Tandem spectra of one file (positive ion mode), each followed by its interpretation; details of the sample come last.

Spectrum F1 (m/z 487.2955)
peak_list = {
    98.0970: (4, "C6H12N+"),
    105.0692: (8, "C8H9+"),
    116.0715: (8, "C5H10NO2+"),
    117.0707: (4, "C9H9+"),
    120.0816: (11, "C8H10N+"),
    130.0640: (7, "C9H8N+"),
    132.0827: 42,
    154.0869: (4, "C8H12NO2+"),
    188.1455: 47,
    189.1509: 6,
    215.1413: (100, "C15H19O+"),
    216.1461: 11,
    217.1688: (5, "C14H21N2+"),
    229.1368: 13,
    245.1648: (20, "C15H21N2O+"),
    257.1269: (4, "C15H17N2O2+"),
    272.1607: (5, "C12H22N3O4+"),
    273.1642: 40,
    274.1677: 11,
    374.2132: (53, "C25H28NO2+"),
    375.2124: (10, "C22H31O5+"),
    487.2971: 32
}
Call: Ion C26H39N4O5+, likely [M+H]+ of C26H38N4O5; structure open. Elutes at 179 s.

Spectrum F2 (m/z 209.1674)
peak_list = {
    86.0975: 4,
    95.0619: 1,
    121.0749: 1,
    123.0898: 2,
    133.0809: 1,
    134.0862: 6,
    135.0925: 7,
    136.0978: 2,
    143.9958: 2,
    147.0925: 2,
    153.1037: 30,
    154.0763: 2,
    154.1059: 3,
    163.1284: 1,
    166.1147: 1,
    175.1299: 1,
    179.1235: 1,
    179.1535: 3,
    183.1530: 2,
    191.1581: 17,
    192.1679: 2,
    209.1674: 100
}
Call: Losses from the precursor: C4H8 to 153.1037. Fragments with one fitting formula: 86.0975 C5H12N+. Elutes at 185 s.

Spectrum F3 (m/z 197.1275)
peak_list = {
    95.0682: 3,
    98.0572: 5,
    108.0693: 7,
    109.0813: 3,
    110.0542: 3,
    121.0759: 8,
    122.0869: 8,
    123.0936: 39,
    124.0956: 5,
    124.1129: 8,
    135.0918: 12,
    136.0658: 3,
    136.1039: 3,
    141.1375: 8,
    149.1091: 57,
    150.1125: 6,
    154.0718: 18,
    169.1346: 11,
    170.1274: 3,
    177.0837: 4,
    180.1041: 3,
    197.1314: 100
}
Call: Fragments with one fitting formula: 169.1346 C9H17N2O+, 141.1375 C8H17N2+, 124.1129 C8H14N+. Elutes at 186 s.

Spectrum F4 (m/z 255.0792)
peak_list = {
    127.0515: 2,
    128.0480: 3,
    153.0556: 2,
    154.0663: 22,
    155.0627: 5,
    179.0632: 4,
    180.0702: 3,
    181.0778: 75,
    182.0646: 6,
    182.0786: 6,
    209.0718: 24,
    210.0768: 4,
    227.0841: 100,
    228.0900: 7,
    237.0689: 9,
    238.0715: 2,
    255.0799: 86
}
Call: Losses from the precursor: CO to 227.0841, CH2O2 to 209.0718, C2H2O3 to 181.0778. Candidate ion formulas, none certain: C11H15N2O3S+ (81% of fragment height). Top candidate: [M+H]+ of C11H14N2O3S. Under C11H15N2O3S+: assigned ions: 237.0689 C11H13N2O2S+, 227.0841 C10H15N2O2S+, 209.0718 C10H13N2OS+, 182.0646 C9H12NOS+, 181.0778 C9H13N2S+, 155.0627 C7H11N2S+, 154.0663 C11H8N+. Elutes at 190 s.

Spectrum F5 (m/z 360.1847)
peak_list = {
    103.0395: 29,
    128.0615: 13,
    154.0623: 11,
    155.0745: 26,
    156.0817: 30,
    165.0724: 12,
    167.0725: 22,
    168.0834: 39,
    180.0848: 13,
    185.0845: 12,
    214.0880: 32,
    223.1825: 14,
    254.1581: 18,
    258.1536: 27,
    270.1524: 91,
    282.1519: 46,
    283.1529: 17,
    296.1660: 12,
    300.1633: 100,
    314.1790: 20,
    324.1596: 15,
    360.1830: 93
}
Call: Tentative composition C20H26NO5+. This scan alone may not settle the call. Much of the strong signal is not assigned to this ion. Elutes at 193 s.

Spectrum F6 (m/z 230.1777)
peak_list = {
    84.0447: (10, "C4H6NO+"),
    86.0968: (100, "C5H12N+"),
    87.1008: 7,
    99.0829: 23,
    118.0921: 10,
    125.0743: 9,
    126.0684: 6,
    130.0632: 10,
    132.1033: (86, "C6H14NO2+ (C6H10O lost)"),
    133.0906: 8,
    133.1066: 9,
    135.0359: 7,
    143.9968: 8,
    145.0726: 9,
    153.9589: 7,
    175.0909: 10,
    181.0957: 36,
    182.0299: 12,
    184.1738: 11,
    197.0757: 11,
    200.0274: 7,
    211.1261: 13
}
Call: Ion C12H24NO3+, likely [M+H]+ of C12H23NO3; structure open. Class: Carboxylic acids and derivatives. This scan alone may not settle the call. Elutes at 195 s.

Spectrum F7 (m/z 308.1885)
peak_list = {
    107.0711: (8, "C4H11O3+"),
    119.0556: 12,
    123.0423: (11, "C7H7O2+"),
    127.1132: 13,
    131.0463: 8,
    136.0768: (88, "C8H10NO+"),
    137.0783: 20,
    160.2045: 8,
    165.0575: 21,
    166.0970: 10,
    172.0904: 10,
    181.1315: 9,
    182.0815: (100, "C9H12NO3+"),
    183.0877: 10,
    188.0911: (10, "C8H14NO4+"),
    216.0784: 28,
    217.0849: 17,
    259.1137: 8,
    262.1317: 16,
    306.1623: 8,
    306.1919: 8,
    306.2253: 8
}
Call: [M+H]+ of C17H25NO4; a weak lead is Tyr-C8:0, CCCCCCCC(=O)NC(Cc1ccc(O)cc1)C(=O)O or something close to it. Class: Carboxylic acids and derivatives. Elutes at 197 s.
Possible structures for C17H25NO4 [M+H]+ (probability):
  Tyr-C8:0, CCCCCCCC(=O)NC(Cc1ccc(O)cc1)C(=O)O: 0.43
  other: 0.57

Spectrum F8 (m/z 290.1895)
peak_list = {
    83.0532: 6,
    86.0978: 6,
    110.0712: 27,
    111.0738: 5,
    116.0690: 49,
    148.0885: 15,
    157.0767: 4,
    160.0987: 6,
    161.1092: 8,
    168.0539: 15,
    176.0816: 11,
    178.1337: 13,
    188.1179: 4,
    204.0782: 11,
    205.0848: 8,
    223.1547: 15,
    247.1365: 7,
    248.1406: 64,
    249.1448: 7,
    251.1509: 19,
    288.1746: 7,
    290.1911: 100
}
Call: Losses from the precursor: C3H6 to 248.1406. Fragments with one fitting formula: 116.0690 C5H10NO2+, 86.0978 C5H12N+. Candidate ion formulas, none certain: C14H29NO3P+ (71% of fragment height). Elutes at 197 s.

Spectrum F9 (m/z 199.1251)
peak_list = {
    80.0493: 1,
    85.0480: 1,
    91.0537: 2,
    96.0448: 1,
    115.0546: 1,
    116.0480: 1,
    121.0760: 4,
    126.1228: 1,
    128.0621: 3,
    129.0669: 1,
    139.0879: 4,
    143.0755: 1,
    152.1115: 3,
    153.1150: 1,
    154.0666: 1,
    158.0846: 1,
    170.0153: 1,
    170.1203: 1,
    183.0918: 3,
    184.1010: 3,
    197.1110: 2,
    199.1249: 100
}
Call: Losses from the precursor: C2H7N to 154.0666. Fragments with one fitting formula: 115.0546 C9H7+. Elutes at 200 s.

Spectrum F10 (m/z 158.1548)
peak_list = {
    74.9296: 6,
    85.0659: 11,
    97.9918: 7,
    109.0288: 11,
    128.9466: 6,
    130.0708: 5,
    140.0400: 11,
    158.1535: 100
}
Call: Tentative composition C9H20NO+. This scan alone may not settle the call. Elutes at 205 s.

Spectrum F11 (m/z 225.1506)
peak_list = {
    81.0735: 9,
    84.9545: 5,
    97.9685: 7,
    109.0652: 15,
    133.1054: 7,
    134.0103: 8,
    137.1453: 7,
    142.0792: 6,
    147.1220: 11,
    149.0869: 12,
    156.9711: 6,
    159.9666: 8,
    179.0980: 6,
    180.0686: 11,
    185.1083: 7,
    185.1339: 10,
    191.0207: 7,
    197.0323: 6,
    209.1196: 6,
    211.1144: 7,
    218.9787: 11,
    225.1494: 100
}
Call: No annotation. Elutes at 210 s.

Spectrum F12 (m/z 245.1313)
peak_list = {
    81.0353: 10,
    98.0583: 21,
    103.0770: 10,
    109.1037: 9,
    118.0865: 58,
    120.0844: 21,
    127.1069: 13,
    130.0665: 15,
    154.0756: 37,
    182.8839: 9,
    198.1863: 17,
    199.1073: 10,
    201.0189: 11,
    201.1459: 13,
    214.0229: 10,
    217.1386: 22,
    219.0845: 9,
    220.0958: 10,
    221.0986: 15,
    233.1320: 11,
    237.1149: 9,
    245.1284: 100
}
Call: Ion formula C14H17N2O2+; adduct and structure open. This scan alone may not settle the call. Elutes at 213 s.

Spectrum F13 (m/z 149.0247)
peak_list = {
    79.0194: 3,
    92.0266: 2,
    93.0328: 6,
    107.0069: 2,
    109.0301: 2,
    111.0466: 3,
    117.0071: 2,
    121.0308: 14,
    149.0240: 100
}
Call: Ion formula C8H5O3+; adduct and structure open. This scan alone may not settle the call. Elutes at 216 s.

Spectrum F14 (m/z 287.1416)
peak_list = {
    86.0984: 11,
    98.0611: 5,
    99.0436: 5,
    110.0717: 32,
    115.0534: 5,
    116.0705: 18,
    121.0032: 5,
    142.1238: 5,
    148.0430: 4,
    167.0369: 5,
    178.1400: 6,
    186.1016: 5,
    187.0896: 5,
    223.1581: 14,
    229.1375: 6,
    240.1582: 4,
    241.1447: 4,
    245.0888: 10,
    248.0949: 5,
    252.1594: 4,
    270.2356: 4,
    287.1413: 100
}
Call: Tentative composition C16H19N2O3+. This scan alone may not settle the call. Elutes at 220 s.

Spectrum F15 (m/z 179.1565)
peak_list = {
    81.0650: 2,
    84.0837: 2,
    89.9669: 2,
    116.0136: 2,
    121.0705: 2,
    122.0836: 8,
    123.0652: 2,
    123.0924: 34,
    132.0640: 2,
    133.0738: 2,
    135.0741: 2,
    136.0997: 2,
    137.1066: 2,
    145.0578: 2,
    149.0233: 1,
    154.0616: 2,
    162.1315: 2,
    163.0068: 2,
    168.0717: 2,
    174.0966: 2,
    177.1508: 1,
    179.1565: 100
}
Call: Losses from the precursor: C4H8 to 123.0924. Fragments with one fitting formula: 123.0924 C7H11N2+. Elutes at 221 s.

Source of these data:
Source given for the study: Escherichia coli
Mass spectrometer: maXis 4G
Medium: tryptic soy broth
Material: culture supernatant
Extract: solid-phase extraction, methanol eluate
Title: AMG Bloom Attack
